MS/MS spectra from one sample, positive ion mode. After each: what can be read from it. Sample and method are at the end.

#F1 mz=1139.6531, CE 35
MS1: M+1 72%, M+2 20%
(1081.567; 100)(C56H82KN8O11+ (loss of C4H10)) (1121.596; 38) (1111.476; 3) (1010.705; 3) (1053.560; 3) (1082.730; 2)
-> [M+K]+ of C60H92N8O11; a weak lead is Aureobasidin A, CCC(C)C1NC(=O)C2CCCN2C(=O)C(Cc2ccccc2)N(C)C(=O)C(Cc2ccccc2)NC(=O)C(C(C)C)N(C)C(=O)C(C(C)CC)OC(=O)C(C(C)(C)O)N(C)C(=O)C(CC(C)C)NC(=O)C(C(C)C)N(C)C1=O or something close to it. Likely class: Peptidomimetics. Another ion of the same compound would help confirm this. Confidence 0.51. Retention time: 48.8 min.

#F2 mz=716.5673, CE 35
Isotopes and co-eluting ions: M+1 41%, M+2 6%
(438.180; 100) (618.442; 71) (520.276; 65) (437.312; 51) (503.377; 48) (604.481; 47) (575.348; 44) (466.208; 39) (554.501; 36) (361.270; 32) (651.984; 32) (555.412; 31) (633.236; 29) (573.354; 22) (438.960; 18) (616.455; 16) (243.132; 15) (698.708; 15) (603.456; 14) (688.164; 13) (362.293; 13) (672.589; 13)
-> Best ion formula, uncertain: C40H78NO9+. A better scan would help confirm this. Some main peaks are unassigned, so the spectrum may be mixed. Retention time: 48.8 min.

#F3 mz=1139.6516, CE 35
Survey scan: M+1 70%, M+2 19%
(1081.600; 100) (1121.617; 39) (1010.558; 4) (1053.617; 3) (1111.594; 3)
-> [M+K]+ of C60H92N8O11; probably Aureobasidin A, CCC(C)C1NC(=O)C2CCCN2C(=O)C(Cc2ccccc2)N(C)C(=O)C(Cc2ccccc2)NC(=O)C(C(C)C)N(C)C(=O)C(C(C)CC)OC(=O)C(C(C)(C)O)N(C)C(=O)C(CC(C)C)NC(=O)C(C(C)C)N(C)C1=O or a near isomer. Another ion of the same compound would help confirm this. Confidence 0.80. Retention time: 48.8 min.

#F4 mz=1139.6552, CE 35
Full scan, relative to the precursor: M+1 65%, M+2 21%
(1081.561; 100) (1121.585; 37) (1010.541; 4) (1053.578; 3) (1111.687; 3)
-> Best ion formula, uncertain: C60H92KN8O11+. Another ion of the same compound would help confirm this. Some main peaks are unassigned, so the spectrum may be mixed. Retention time: 48.9 min.

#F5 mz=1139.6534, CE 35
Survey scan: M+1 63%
(1081.569; 100)(C56H82KN8O11+ (loss of C4H10)) (1121.632; 40)(C60H90KN8O10+ (loss of H2O)) (1010.550; 4) (1053.561; 3) (1111.587; 2) (914.559; 2)
-> [M+K]+ of C60H92N8O11; a weak lead is Aureobasidin A, CCC(C)C1NC(=O)C2CCCN2C(=O)C(Cc2ccccc2)N(C)C(=O)C(Cc2ccccc2)NC(=O)C(C(C)C)N(C)C(=O)C(C(C)CC)OC(=O)C(C(C)(C)O)N(C)C(=O)C(CC(C)C)NC(=O)C(C(C)C)N(C)C1=O or something close to it. Another ion of the same compound would help confirm this. Confidence 0.57. Retention time: 48.9 min.

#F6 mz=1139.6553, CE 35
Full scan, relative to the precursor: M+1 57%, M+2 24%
(1081.638; 100) (1121.645; 36)(C60H90KN8O10+ (loss of H2O)) (1010.597; 5) (1111.581; 3) (1053.606; 2)
-> [M+K]+ of C60H92N8O11; a weak lead is Aureobasidin A, CCC(C)C1NC(=O)C2CCCN2C(=O)C(Cc2ccccc2)N(C)C(=O)C(Cc2ccccc2)NC(=O)C(C(C)C)N(C)C(=O)C(C(C)CC)OC(=O)C(C(C)(C)O)N(C)C(=O)C(CC(C)C)NC(=O)C(C(C)C)N(C)C1=O or something close to it. Another ion of the same compound would help confirm this. Confidence 0.56. Retention time: 49.0 min.

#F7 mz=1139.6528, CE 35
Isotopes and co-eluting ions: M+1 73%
(1081.593; 100)(C58H86KN6O11+ (loss of C2H6N2)) (1121.660; 42) (1010.564; 4) (1111.559; 3) (1053.584; 3)
-> [M+K]+ of C60H92N8O11; a weak lead is Aureobasidin A, CCC(C)C1NC(=O)C2CCCN2C(=O)C(Cc2ccccc2)N(C)C(=O)C(Cc2ccccc2)NC(=O)C(C(C)C)N(C)C(=O)C(C(C)CC)OC(=O)C(C(C)(C)O)N(C)C(=O)C(CC(C)C)NC(=O)C(C(C)C)N(C)C1=O or something close to it. Another ion of the same compound would help confirm this. Confidence 0.53. Retention time: 49.0 min.

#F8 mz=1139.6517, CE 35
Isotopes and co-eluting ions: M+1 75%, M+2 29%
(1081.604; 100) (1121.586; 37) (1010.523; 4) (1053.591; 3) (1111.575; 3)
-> [M+K]+ of C60H92N8O11; a weak lead is Aureobasidin A, CCC(C)C1NC(=O)C2CCCN2C(=O)C(Cc2ccccc2)N(C)C(=O)C(Cc2ccccc2)NC(=O)C(C(C)C)N(C)C(=O)C(C(C)CC)OC(=O)C(C(C)(C)O)N(C)C(=O)C(CC(C)C)NC(=O)C(C(C)C)N(C)C1=O or something close to it. Another ion of the same compound would help confirm this. Confidence 0.56. Retention time: 49.0 min.

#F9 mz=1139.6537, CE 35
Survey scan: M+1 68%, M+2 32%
(1081.599; 100)(C58H86KN6O11+ (loss of C2H6N2)) (1121.649; 37)(C60H90KN8O10+ (loss of H2O)) (1010.562; 4) (1053.500; 3) (1111.555; 3)
-> [M+K]+ of C60H92N8O11; a weak lead is Aureobasidin A, CCC(C)C1NC(=O)C2CCCN2C(=O)C(Cc2ccccc2)N(C)C(=O)C(Cc2ccccc2)NC(=O)C(C(C)C)N(C)C(=O)C(C(C)CC)OC(=O)C(C(C)(C)O)N(C)C(=O)C(CC(C)C)NC(=O)C(C(C)C)N(C)C1=O or something close to it. Another ion of the same compound would help confirm this. Confidence 0.57. Retention time: 49.1 min.

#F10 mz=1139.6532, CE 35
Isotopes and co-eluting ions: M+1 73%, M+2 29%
(1081.567; 100)(C56H82KN8O11+ (loss of C4H10)) (1121.589; 40) (1010.565; 4) (1111.735; 3) (1082.602; 2) (1053.514; 2)
-> [M+K]+ of C60H92N8O11; a weak lead is Aureobasidin A, CCC(C)C1NC(=O)C2CCCN2C(=O)C(Cc2ccccc2)N(C)C(=O)C(Cc2ccccc2)NC(=O)C(C(C)C)N(C)C(=O)C(C(C)CC)OC(=O)C(C(C)(C)O)N(C)C(=O)C(CC(C)C)NC(=O)C(C(C)C)N(C)C1=O or something close to it. Another ion of the same compound would help confirm this. Confidence 0.52. Retention time: 49.1 min.

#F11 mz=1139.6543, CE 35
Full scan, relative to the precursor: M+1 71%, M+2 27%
(1081.591; 100)(C58H86KN6O11+ (loss of C2H6N2)) (1121.636; 35)(C60H90KN8O10+ (loss of H2O)) (1010.557; 4) (1053.589; 3)
-> [M+K]+ of C60H92N8O11; a weak lead is Aureobasidin A, CCC(C)C1NC(=O)C2CCCN2C(=O)C(Cc2ccccc2)N(C)C(=O)C(Cc2ccccc2)NC(=O)C(C(C)C)N(C)C(=O)C(C(C)CC)OC(=O)C(C(C)(C)O)N(C)C(=O)C(CC(C)C)NC(=O)C(C(C)C)N(C)C1=O or something close to it. Another ion of the same compound would help confirm this. Confidence 0.58. Retention time: 49.1 min.

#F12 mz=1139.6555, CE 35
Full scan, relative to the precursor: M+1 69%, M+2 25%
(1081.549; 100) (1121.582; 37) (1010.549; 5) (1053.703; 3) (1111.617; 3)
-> Best ion formula, uncertain: C60H92KN8O11+. Another ion of the same compound would help confirm this. Some main peaks are unassigned, so the spectrum may be mixed. Retention time: 49.1 min.

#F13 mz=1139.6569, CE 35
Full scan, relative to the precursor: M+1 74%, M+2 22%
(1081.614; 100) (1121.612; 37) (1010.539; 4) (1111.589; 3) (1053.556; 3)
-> [M+K]+ of C60H92N8O11; probably Aureobasidin A, CCC(C)C1NC(=O)C2CCCN2C(=O)C(Cc2ccccc2)N(C)C(=O)C(Cc2ccccc2)NC(=O)C(C(C)C)N(C)C(=O)C(C(C)CC)OC(=O)C(C(C)(C)O)N(C)C(=O)C(CC(C)C)NC(=O)C(C(C)C)N(C)C1=O or a near isomer. Another ion of the same compound would help confirm this. Confidence 0.78. Retention time: 49.2 min.

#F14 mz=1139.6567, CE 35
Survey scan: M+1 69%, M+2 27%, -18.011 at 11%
(1081.634; 100) (1121.637; 42)(C60H90KN8O10+ (loss of H2O)) (1080.997; 5) (1010.569; 4) (1053.625; 4) (1111.653; 3)
-> [M+K]+ of C60H92N8O11; a weak lead is Aureobasidin A, CCC(C)C1NC(=O)C2CCCN2C(=O)C(Cc2ccccc2)N(C)C(=O)C(Cc2ccccc2)NC(=O)C(C(C)C)N(C)C(=O)C(C(C)CC)OC(=O)C(C(C)(C)O)N(C)C(=O)C(CC(C)C)NC(=O)C(C(C)C)N(C)C1=O or something close to it. Another ion of the same compound would help confirm this. Confidence 0.55. Retention time: 49.2 min.

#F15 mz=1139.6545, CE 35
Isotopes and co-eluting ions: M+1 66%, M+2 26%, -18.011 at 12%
(1081.599; 100)(C58H86KN6O11+ (loss of C2H6N2)) (1121.594; 39) (1010.615; 4) (1053.745; 3) (1111.662; 2)
-> [M+K]+ of C60H92N8O11; probably Aureobasidin A, CCC(C)C1NC(=O)C2CCCN2C(=O)C(Cc2ccccc2)N(C)C(=O)C(Cc2ccccc2)NC(=O)C(C(C)C)N(C)C(=O)C(C(C)CC)OC(=O)C(C(C)(C)O)N(C)C(=O)C(CC(C)C)NC(=O)C(C(C)C)N(C)C1=O or a near isomer. Another ion of the same compound would help confirm this. Confidence 0.75. Retention time: 49.2 min.

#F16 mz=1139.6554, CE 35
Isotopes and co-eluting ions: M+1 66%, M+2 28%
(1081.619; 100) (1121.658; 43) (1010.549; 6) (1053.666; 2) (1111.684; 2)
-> Best ion formula, uncertain: C60H92KN8O11+. Another ion of the same compound would help confirm this. Retention time: 49.3 min.

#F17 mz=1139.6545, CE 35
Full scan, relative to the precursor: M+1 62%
(1081.600; 100) (1121.631; 39)(C60H90KN8O10+ (loss of H2O)) (1010.466; 4) (1053.577; 3) (1111.616; 3)
-> [M+K]+ of C60H92N8O11; probably Aureobasidin A, CCC(C)C1NC(=O)C2CCCN2C(=O)C(Cc2ccccc2)N(C)C(=O)C(Cc2ccccc2)NC(=O)C(C(C)C)N(C)C(=O)C(C(C)CC)OC(=O)C(C(C)(C)O)N(C)C(=O)C(CC(C)C)NC(=O)C(C(C)C)N(C)C1=O or a near isomer. Another ion of the same compound would help confirm this. Confidence 0.70. Retention time: 49.4 min.

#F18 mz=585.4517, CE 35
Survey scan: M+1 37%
(567.441; 100)(C37H59O4+ (loss of H2O)) (493.489; 50) (475.371; 23) (511.482; 20) (549.480; 9) (487.461; 9) (473.474; 7) (381.363; 7) (405.267; 7)(C24H37O5+) (501.395; 7)(C32H53O4+ (loss of C5H8O)) (341.323; 6)(C25H41+) (515.404; 6)(C33H55O4+ (loss of C4H6O)) (529.417; 6) (313.286; 5) (309.340; 5) (457.404; 5)(C31H53O2+) (461.383; 5) (335.315; 5) (539.521; 5) (255.174; 4)(C18H23O+) (363.379; 4) (353.337; 4)
-> Best ion formula, uncertain: C37H61O5+. Confidence 0.57. Retention time: 49.4 min.

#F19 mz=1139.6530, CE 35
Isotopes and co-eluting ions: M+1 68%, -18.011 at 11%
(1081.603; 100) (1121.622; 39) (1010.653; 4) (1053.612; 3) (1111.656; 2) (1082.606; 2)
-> [M+K]+ of C60H92N8O11; probably Aureobasidin A, CCC(C)C1NC(=O)C2CCCN2C(=O)C(Cc2ccccc2)N(C)C(=O)C(Cc2ccccc2)NC(=O)C(C(C)C)N(C)C(=O)C(C(C)CC)OC(=O)C(C(C)(C)O)N(C)C(=O)C(CC(C)C)NC(=O)C(C(C)C)N(C)C1=O or a near isomer. Another ion of the same compound would help confirm this. Confidence 0.78. Retention time: 51.1 min.

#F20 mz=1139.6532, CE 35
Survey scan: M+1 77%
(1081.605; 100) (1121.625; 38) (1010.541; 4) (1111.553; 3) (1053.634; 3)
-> [M+K]+ of C60H92N8O11; a weak lead is Aureobasidin A, CCC(C)C1NC(=O)C2CCCN2C(=O)C(Cc2ccccc2)N(C)C(=O)C(Cc2ccccc2)NC(=O)C(C(C)C)N(C)C(=O)C(C(C)CC)OC(=O)C(C(C)(C)O)N(C)C(=O)C(CC(C)C)NC(=O)C(C(C)C)N(C)C1=O or something close to it. Another ion of the same compound would help confirm this. Confidence 0.51. Retention time: 51.1 min.

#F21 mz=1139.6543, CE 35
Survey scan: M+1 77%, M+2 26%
(1081.596; 100)(C58H86KN6O11+ (loss of C2H6N2)) (1121.610; 37) (1010.642; 3) (1111.571; 3) (1053.607; 3)
-> [M+K]+ of C60H92N8O11; probably Aureobasidin A, CCC(C)C1NC(=O)C2CCCN2C(=O)C(Cc2ccccc2)N(C)C(=O)C(Cc2ccccc2)NC(=O)C(C(C)C)N(C)C(=O)C(C(C)CC)OC(=O)C(C(C)(C)O)N(C)C(=O)C(CC(C)C)NC(=O)C(C(C)C)N(C)C1=O or a near isomer. Another ion of the same compound would help confirm this. Confidence 0.79. Retention time: 51.5 min.

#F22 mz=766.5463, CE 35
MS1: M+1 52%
(587.464; 100)(C37H63O5+) (569.442; 18)(C33H61O7+) (502.009; 10) (654.589; 8) (636.624; 8) (540.555; 7)(C38H70N+) (739.643; 6) (656.254; 5) (737.361; 5) (749.218; 5) (489.462; 5) (748.414; 4) (495.440; 4)(C31H59O4+) (713.682; 4) (309.234; 4) (485.268; 4) (655.265; 3) (397.267; 3) (541.402; 3) (424.108; 3) (680.062; 3) (415.376; 3)
-> Best ion formula, uncertain: C43H76NO10+. Confidence 0.57. Retention time: 54.3 min.
Possible structures for C43H72O10 [M+NH4]+ (probability): Bullatacin triacetate, CCCCCCCCCCC(OC(C)=O)C1CCC(C2CCC(C(CCCCCCCCCCC(CC3=CC(C)OC3=O)OC(C)=O)OC(C)=O)O2)O1: 0.27; CCCCCC(CCCCC(OC(C)=O)C1CCC(C2CCC(C(CCCCCCCCCCCCC3=CC(C)OC3=O)OC(C)=O)O2)O1)OC(C)=O: 0.08; CCCCCCC(CCCC(OC(C)=O)C1CCC(C2CCC(C(CCCCCCCCCCCCC3=CC(C)OC3=O)OC(C)=O)O2)O1)OC(C)=O: 0.08; CCCCCCCCCC(OC(C)=O)C(OC(C)=O)C1CCC(C2CCC(C(CCCCCCCCCCCCC3=CC(C)OC3=O)OC(C)=O)O2)O1: 0.03; none of these: 0.54

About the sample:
Species named by the depositors: Brassica oleracea var. capitata
Acquired on: LTQ-FT (Thermo Fisher Scientific)
Sample metadata: organism: Brassica oleracea var. capitata; tissue: leaf; cultivar: Kinkei201gou
Dataset: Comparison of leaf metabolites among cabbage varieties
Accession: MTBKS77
